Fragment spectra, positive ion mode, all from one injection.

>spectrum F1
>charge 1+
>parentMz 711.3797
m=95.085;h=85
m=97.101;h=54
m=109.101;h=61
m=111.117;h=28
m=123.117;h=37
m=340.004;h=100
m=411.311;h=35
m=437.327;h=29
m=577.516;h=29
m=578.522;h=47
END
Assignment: Fragments with one fitting formula: 123.117 C9H15+, 111.117 C8H15+, 109.101 C8H13+, 97.101 C7H13+, 95.085 C7H11+. Retention 60.4 min.

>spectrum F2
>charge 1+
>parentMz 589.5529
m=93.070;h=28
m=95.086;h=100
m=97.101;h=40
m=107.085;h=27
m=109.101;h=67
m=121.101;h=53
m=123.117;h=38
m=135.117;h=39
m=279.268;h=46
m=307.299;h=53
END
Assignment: Likely formula C39H72O3 ([M+H]+, ion C39H73O3+). Retention 60.4 min.
Fragment ions: 93.070 = C7H9+; 95.086 = C7H11+; 97.101 = C7H13+; 107.085 = C8H11+; 109.101 = C8H13+; 121.101 = C9H13+; 123.117 = C9H15+; 135.117 = C10H15+; 279.268 = C19H35O+; 307.299 = C21H39O+

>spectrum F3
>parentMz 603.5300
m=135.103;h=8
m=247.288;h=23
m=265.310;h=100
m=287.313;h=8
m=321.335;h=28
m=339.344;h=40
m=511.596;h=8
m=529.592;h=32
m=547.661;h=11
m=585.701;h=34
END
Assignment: The ion is C39H71O4+. A better scan would help confirm this. Retention 61.2 min.

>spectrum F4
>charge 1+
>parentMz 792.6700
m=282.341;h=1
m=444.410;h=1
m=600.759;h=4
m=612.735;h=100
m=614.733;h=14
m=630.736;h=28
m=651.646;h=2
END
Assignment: The ion is C48H90NO7+. A better scan would help confirm this. Much of the strong signal is not assigned to this ion. Retention 61.0 min.

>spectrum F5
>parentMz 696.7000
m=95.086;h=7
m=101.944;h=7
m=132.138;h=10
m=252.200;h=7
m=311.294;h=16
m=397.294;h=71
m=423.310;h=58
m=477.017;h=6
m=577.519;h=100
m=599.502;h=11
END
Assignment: Fragments with one fitting formula: 132.138 C7H18NO+, 95.086 C7H11+. Retention 59.9 min.

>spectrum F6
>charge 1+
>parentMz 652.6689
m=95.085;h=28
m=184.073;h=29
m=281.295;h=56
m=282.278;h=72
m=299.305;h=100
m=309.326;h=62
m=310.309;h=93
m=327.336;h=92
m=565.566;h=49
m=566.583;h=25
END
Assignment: Fragments with one fitting formula: 95.085 C7H11+. Retention 59.8 min.

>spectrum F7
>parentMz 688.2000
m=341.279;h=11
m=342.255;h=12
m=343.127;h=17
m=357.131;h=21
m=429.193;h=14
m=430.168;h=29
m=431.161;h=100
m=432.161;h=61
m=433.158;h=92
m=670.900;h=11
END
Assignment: Candidate ion formulas, none certain: C36H34NO13+ (81% of fragment height). Retention 60.8 min.

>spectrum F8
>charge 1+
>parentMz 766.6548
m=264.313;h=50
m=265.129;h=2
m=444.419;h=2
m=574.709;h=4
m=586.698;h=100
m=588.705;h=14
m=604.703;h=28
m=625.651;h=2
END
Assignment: The ion is C46H88NO7+. A better scan would help confirm this. Much of the strong signal is not assigned to this ion. Retention 61.0 min.

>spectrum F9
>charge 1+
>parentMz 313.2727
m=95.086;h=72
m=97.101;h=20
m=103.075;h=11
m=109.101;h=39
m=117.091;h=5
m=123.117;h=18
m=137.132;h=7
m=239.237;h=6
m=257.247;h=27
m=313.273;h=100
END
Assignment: Likely the lipid MG 16:0 (C19H38O4, [M+H-H2O]+). Retention 60.6 min.
Fragment ions: 95.086 = C7H11+; 97.101 = C7H13+; 103.075 = C5H11O2+; 109.101 = C8H13+; 117.091 = C6H13O2+; 123.117 = C9H15+; 137.132 = C10H17+; 239.237 = C16H31O+ (C3H6O2 lost); 257.247 = C16H33O2+ (C3H4O lost); 313.273 = C19H37O3+ (precursor)

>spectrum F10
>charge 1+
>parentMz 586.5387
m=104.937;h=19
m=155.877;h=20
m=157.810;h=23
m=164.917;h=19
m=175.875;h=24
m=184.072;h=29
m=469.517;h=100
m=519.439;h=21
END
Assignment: Best ion formula, uncertain: C35H72NO5+. Retention 60.5 min.

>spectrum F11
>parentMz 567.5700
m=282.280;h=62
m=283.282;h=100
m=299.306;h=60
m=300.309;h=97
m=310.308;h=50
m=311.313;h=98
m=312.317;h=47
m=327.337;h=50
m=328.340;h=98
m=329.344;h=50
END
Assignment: Best ion formula, uncertain: C36H73N2O2+. The selected precursor is its M+2 isotope peak. Retention 59.8 min.

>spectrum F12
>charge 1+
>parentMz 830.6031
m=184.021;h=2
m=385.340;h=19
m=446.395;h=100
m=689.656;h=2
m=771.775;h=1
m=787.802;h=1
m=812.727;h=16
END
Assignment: The ion is C49H85NO7P+. A better scan would help confirm this. Retention 60.3 min.

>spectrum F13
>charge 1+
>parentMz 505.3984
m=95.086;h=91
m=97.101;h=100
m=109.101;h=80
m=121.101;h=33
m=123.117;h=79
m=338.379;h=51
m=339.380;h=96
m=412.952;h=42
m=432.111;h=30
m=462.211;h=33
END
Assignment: Best ion formula, uncertain: C30H53N2O4+. Retention 61.0 min.
Fragment ions: 95.086 = C7H11+; 97.101 = C7H13+; 109.101 = C8H13+; 121.101 = C9H13+; 123.117 = C9H15+; 338.379 = C23H48N+
Possible structures for C30H52N2O4 [M+H]+ (probability): bis(3-cyclohexyl-3-pentylazetidin-1-yl), CCCCCC1(C2CCCCC2)CN(OC(=O)C(=O)ON2CC(CCCCC)(C3CCCCC3)C2)C1, p=14%; not listed, p=86%

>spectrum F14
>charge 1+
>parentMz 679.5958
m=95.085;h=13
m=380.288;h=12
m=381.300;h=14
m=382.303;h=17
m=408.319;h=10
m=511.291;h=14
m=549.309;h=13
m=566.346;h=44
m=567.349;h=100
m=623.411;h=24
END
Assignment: Fragments with one fitting formula: 95.085 C7H11+. Retention 61.3 min.

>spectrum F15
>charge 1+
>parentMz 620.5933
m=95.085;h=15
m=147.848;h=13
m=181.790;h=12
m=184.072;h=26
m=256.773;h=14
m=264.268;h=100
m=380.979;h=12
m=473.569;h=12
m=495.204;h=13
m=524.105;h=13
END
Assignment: Best ion formula, uncertain: C40H78NO3+. Retention 61.4 min.

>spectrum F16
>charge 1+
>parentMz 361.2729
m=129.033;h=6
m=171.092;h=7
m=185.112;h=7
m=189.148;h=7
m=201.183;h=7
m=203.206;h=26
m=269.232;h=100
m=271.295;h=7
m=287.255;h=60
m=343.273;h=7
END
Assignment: Best ion formula, uncertain: C23H37O3+. Much of the strong signal is not assigned to this ion. Retention 61.4 min.

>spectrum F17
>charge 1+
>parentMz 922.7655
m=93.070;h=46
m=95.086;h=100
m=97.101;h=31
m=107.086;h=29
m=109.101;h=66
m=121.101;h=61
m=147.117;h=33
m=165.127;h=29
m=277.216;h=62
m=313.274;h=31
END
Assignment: Best ion formula, uncertain: C55H104NO9+. Retention 60.8 min.
Fragment ions: 93.070 = C7H9+; 95.086 = C7H11+; 97.101 = C7H13+; 107.086 = C8H11+; 109.101 = C8H13+; 121.101 = C9H13+; 147.117 = C11H15+; 165.127 = C11H17O+; 277.216 = C18H29O2+; 313.274 = C19H37O3+

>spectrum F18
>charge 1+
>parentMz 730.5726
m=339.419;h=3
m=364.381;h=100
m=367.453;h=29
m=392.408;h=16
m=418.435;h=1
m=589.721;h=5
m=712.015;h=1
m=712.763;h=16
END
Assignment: The ion is C41H81NO7P+. A better scan would help confirm this. Much of the strong signal is not assigned to this ion. Retention 60.1 min.

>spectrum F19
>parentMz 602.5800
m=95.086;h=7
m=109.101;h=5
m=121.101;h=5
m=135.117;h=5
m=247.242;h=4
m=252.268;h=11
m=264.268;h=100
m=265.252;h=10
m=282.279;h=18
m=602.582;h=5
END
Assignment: Fragments with one fitting formula: 135.117 C10H15+, 121.101 C9H13+, 109.101 C8H13+, 95.086 C7H11+. Retention 61.4 min.

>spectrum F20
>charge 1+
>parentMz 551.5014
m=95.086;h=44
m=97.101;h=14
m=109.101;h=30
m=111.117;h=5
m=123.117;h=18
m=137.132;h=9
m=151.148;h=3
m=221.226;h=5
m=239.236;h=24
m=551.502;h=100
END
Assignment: The ion is C35H67O4+. Class: Glycerolipids. Retention 60.8 min.
Fragment ions: 95.086 = C7H11+; 97.101 = C7H13+; 109.101 = C8H13+; 111.117 = C8H15+; 123.117 = C9H15+; 137.132 = C10H17+; 151.148 = C11H19+; 221.226 = C16H29+; 239.236 = C16H31O+; 551.502 = C35H67O4+ (precursor)

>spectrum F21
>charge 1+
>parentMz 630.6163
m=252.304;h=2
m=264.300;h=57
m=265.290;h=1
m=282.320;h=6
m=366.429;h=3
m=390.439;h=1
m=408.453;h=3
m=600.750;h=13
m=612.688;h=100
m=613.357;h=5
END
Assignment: The ion is C42H80NO2+. A better scan would help confirm this. Much of the strong signal is not assigned to this ion. Retention 61.0 min.

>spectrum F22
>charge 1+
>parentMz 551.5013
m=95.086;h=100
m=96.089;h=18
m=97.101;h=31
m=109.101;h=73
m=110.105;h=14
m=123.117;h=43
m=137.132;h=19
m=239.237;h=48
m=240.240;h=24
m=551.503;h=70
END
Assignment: The ion is C35H67O4+. Retention 60.6 min.
Fragment ions: 95.086 = C7H11+; 97.101 = C7H13+; 109.101 = C8H13+; 123.117 = C9H15+; 137.132 = C10H17+; 239.237 = C16H31O+; 551.503 = C35H67O4+ (precursor)

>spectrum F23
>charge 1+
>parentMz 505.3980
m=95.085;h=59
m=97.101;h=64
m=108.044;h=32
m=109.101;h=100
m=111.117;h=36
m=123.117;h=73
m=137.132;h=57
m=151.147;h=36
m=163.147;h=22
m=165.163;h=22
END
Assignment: Candidate ion formulas, none certain: C30H53N2O4+ (81% of fragment height). Top candidate: [M+H]+ of C30H52N2O4. If C30H53N2O4+: assigned ions: 165.163 C12H21+, 163.147 C12H19+, 151.147 C11H19+, 137.132 C10H17+, 123.117 C9H15+, 111.117 C8H15+, 109.101 C8H13+, 108.044 C6H6NO+, 97.101 C7H13+, 95.085 C7H11+. Retention 60.0 min.

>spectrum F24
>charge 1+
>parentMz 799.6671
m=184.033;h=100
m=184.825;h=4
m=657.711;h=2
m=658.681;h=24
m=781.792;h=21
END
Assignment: Best ion formula, uncertain: C46H92N2O6P+. A better scan would help confirm this. Retention 60.5 min.

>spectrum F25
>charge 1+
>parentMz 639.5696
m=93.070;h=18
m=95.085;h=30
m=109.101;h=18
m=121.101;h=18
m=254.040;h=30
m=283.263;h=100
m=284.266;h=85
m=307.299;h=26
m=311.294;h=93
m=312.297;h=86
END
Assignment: Fragments with one fitting formula: 121.101 C9H13+, 109.101 C8H13+, 95.085 C7H11+, 93.070 C7H9+. Retention 60.2 min.

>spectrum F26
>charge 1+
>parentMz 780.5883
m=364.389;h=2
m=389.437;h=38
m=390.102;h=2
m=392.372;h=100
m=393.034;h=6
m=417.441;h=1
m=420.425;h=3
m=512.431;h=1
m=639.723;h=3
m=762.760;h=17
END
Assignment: Best ion formula, uncertain: C45H83NO7P+. Much of the strong signal is not assigned to this ion. Retention 60.5 min.

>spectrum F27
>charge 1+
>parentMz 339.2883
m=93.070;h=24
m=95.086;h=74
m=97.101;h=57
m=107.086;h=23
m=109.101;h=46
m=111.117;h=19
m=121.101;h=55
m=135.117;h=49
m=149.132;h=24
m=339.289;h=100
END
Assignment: The ion is C21H39O3+. A better scan would help confirm this. Retention 61.0 min.
Fragment ions: 93.070 = C7H9+; 95.086 = C7H11+; 97.101 = C7H13+; 107.086 = C8H11+; 109.101 = C8H13+; 111.117 = C8H15+; 121.101 = C9H13+; 135.117 = C10H15+; 149.132 = C11H17+; 339.289 = C21H39O3+ (precursor)

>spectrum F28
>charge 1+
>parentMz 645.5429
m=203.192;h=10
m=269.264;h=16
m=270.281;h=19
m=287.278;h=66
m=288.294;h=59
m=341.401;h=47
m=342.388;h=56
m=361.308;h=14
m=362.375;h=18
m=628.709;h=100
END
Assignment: The ion is C41H73O5+. A better scan would help confirm this. Much of the strong signal is not assigned to this ion. Retention 61.4 min.

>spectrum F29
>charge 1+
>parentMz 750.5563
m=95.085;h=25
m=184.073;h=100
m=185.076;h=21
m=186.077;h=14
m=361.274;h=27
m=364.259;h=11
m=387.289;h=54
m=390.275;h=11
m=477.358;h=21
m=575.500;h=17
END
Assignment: Fragments with one fitting formula: 95.085 C7H11+. Retention 60.3 min.

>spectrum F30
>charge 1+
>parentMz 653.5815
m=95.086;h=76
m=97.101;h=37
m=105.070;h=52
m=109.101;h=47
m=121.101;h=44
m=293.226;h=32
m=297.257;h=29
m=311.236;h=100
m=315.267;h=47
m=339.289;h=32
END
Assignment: Fragments with one fitting formula: 121.101 C9H13+, 109.101 C8H13+, 105.070 C8H9+, 97.101 C7H13+, 95.086 C7H11+. Candidate ion formulas, none certain: C39H77N2O5+ (96% of fragment height). Retention 61.0 min.

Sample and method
Source: Mus musculus; MERS coronavirus
Instrument: LTQ Orbitrap Velos
Sample metadata: time: day 4; strain: C57BL/6J-hDPP4; method: lipidomics LC-MS/MS positive mode, LTQ Orbitrap Velos, HSS T3; dose: 5x10^6 pfu; material: lung; treatment: icMERS-CoV MA1 infection, 5x10^6 pfu
Project: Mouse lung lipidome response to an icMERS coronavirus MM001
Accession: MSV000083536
